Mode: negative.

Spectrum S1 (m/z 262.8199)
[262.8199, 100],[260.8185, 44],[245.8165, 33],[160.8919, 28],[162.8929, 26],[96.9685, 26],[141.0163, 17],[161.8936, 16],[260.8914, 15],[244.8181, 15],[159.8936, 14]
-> Likely inorganic or metal-containing ion. Retention 15.5 min. Energy setting: 24.

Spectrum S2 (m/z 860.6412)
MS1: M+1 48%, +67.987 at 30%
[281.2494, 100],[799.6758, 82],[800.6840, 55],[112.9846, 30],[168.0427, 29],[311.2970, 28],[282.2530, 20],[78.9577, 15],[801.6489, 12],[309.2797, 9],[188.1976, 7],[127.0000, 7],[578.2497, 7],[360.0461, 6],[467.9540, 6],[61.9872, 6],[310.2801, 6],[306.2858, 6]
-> Ion C47H91NO10P-, likely [M+HCOO]- of C46H90NO8P; structure open. Much of the strong signal is not assigned to this ion. Retention 15.2 min. Energy setting: 24.

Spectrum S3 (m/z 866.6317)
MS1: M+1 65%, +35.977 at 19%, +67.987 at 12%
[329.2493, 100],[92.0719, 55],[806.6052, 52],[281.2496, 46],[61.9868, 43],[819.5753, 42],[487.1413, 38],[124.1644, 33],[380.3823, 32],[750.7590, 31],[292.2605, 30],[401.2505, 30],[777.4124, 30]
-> Ion formula probably C49H89NO9P-. Retention 14.8 min. Energy setting: 24.

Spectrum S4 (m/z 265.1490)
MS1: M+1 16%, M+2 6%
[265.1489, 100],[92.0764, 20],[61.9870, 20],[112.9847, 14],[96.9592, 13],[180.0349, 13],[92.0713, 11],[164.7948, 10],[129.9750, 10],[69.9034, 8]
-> Ion formula probably C12H25O4S-. The call may need more than this one scan. Retention 15.1 min. Energy setting: 24.

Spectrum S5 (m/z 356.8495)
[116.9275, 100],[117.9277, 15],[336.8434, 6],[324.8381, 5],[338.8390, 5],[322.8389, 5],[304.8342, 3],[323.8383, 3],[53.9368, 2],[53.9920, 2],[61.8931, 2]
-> Likely inorganic or metal-containing ion. Retention 15.4 min. Energy setting: 24.

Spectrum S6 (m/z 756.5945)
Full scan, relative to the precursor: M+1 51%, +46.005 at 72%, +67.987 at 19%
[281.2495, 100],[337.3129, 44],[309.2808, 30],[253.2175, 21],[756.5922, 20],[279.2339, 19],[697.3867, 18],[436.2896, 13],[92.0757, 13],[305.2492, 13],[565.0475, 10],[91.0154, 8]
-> Fragments: 337.3129 C22H41O2-, 281.2495 C18H33O2-. Probably PE O-38:2, C43H84NO7P, as [M-H]-. Retention 13.8 min. Energy setting: 24.

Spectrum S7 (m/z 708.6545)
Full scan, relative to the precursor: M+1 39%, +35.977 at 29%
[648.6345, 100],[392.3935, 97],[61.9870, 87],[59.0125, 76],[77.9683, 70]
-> Ion formula C44H86NO5-; adduct and structure open. Retention 15.3 min. Energy setting: 24.

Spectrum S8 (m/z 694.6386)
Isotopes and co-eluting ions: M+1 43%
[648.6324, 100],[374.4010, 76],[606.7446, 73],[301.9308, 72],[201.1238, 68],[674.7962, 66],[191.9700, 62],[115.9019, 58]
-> Neutral losses: CH2O2 to 648.6324. Ion formula C43H84NO5-; adduct and structure open. Much of the strong signal is not assigned to this ion. Retention 15.2 min. Energy setting: 24.

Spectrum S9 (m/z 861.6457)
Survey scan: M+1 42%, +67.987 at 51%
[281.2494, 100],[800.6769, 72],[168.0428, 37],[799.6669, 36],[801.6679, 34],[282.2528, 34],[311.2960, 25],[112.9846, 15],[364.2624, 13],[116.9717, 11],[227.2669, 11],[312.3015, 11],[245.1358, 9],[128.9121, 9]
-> Ion formula C47H91NO10P-; adduct and structure open. What was isolated is the M+1 isotope of that ion. Retention 15.2 min. Energy setting: 24.

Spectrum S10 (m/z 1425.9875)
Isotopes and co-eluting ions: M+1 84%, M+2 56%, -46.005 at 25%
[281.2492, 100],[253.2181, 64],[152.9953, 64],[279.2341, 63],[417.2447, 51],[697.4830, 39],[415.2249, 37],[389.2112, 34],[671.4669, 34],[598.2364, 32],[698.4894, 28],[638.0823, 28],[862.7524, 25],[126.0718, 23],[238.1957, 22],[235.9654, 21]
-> Ion formula probably C79H143O17P2-. Retention 15.3 min. Energy setting: 24.

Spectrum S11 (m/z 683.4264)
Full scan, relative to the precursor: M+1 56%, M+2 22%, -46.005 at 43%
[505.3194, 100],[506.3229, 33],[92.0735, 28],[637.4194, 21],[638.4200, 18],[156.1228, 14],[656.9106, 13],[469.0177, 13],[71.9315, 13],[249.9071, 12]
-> Neutral losses: CH2O2 to 637.4194. Tentative formulas, best first: C34H59N4O10- (score 0.35, explains 43%). Retention 14.5 min. Energy setting: 24.

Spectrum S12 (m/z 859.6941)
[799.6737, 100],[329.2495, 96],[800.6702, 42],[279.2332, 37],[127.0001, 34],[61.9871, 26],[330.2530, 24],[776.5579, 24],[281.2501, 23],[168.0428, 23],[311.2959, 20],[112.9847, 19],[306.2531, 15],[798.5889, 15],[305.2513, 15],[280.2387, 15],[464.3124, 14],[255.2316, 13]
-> Ion formula probably C48H96N2O8P-. The spectrum may be mixed. Retention 14.4 min. Energy setting: 24.

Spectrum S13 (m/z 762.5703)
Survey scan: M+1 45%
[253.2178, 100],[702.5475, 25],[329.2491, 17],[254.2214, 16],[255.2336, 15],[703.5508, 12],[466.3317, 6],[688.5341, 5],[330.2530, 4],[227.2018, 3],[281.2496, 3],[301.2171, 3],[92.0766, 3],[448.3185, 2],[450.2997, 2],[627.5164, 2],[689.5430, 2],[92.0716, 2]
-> Neutral losses: C2H4O2 to 702.5475. Peaks explained: 702.5475 C39H77NO7P-, 329.2491 C22H33O2-, 253.2178 C16H29O2-. A weak lead: PC O-32:1, C40H80NO7P, [M+HCOO]-. Retention 13.9 min. Energy setting: 24.

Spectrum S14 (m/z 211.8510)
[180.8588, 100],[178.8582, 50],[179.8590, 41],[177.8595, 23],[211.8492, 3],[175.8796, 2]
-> Likely inorganic or metal-containing ion. Retention 15.6 min. Energy setting: 24.

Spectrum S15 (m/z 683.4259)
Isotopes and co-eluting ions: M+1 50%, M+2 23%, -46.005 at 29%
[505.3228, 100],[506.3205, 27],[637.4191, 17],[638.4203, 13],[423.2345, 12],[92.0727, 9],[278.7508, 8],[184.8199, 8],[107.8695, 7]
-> Neutral losses: CH2O2 to 637.4191. Retention 14.2 min. Energy setting: 24.

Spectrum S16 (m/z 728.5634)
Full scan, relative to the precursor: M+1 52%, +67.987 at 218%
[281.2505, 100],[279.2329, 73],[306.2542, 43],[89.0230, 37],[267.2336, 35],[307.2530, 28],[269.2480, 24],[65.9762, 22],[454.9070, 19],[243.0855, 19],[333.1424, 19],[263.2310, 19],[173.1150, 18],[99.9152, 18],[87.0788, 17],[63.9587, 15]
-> Fragment formulas: 279.2329 C18H31O2-, 267.2336 C17H31O2-. Ion formula probably C41H79NO7P-. Retention 13.9 min. Energy setting: 24.

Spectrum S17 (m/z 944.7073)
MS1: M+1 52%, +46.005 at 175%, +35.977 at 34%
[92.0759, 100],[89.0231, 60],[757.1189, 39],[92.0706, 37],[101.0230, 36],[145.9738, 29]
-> Ion formula probably C52H98NO13-. A better scan would help confirm this. Retention 15.0 min. Energy setting: 24.

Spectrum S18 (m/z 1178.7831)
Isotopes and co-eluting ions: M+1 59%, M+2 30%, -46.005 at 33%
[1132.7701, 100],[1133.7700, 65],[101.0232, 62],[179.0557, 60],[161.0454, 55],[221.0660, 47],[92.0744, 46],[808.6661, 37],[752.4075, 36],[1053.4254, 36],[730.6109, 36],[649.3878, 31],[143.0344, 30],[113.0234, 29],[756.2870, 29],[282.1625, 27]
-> Ion formula C61H112NO20-; adduct and structure open. A better scan would help confirm this. Retention 14.5 min. Energy setting: 24.

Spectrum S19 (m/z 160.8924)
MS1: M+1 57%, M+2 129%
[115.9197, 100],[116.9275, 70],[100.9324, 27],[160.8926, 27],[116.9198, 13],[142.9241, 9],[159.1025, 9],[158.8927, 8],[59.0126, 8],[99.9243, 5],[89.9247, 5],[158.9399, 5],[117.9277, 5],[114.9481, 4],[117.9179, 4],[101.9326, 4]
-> Likely inorganic or metal-containing ion. Retention 16.5 min. Energy setting: 24.

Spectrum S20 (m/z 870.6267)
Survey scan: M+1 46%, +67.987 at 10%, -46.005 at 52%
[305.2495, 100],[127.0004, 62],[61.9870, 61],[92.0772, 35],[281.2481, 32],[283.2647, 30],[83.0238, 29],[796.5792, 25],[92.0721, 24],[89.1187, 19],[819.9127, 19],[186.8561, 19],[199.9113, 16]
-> Peaks explained: 305.2495 C20H33O2-, 283.2647 C18H35O2-, 92.0721 C3H10NO2-. Ion formula C48H89NO10P-; adduct and structure open. Retention 14.4 min. Energy setting: 24.

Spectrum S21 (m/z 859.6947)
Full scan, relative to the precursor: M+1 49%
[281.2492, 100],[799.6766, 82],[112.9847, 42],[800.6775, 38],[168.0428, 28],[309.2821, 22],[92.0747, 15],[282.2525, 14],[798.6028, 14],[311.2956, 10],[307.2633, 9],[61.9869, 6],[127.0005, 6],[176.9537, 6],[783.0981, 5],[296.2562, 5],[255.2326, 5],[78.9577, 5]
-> Assigned ions: 311.2956 C20H39O2-, 281.2492 C18H33O2-, 255.2326 C16H31O2-, 168.0428 C4H11NO4P-. Probably SM 42:1;O2, C47H95N2O6P, as [M+HCOO]-. Retention 15.1 min. Energy setting: 24.

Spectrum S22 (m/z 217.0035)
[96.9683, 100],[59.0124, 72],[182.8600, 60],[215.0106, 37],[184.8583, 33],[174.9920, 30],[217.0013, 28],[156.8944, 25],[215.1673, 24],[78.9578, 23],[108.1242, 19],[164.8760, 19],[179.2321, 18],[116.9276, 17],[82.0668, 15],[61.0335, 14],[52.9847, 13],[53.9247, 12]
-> Likely inorganic or metal-containing ion. The spectrum may be mixed. Retention 15.9 min. Energy setting: 24.

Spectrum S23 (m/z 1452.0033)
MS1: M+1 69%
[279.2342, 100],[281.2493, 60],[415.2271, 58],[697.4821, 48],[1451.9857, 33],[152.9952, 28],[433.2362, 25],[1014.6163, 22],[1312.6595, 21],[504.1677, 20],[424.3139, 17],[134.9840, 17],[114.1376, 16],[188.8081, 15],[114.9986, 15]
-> Peaks explained: 281.2493 C18H33O2-, 279.2342 C18H31O2-. Ion formula probably C81H145O17P2-. Retention 15.2 min. Energy setting: 24.

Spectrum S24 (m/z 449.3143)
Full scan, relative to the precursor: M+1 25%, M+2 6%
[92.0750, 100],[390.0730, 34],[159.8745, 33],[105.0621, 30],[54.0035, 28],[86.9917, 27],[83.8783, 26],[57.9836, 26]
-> Ion formula probably C23H45O8-. Possibly formed in the source. Much of the strong signal is not assigned to this ion. Retention 15.0 min. Energy setting: 24.

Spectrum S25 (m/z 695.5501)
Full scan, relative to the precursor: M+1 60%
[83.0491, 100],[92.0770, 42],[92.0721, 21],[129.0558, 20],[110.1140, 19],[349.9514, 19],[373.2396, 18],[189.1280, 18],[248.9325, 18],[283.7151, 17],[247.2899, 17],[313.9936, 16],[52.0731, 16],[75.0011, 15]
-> No annotation. Retention 14.1 min. Energy setting: 24.

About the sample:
Source: Homo sapiens
Acquired on: Thermo Q Exactive Orbitrap
Study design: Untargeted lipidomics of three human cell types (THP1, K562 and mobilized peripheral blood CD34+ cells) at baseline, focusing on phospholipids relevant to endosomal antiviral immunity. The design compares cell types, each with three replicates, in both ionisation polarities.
Strain: THP1
Material: cultured cells
Genotype: IFITM3 overexpression
Sample: group: THP1 Oe-IFITM3; chromatography: Reversed phase; ACQUITY UPLC HSS T3 (150 x 2.1mm,1.8um)
Dataset: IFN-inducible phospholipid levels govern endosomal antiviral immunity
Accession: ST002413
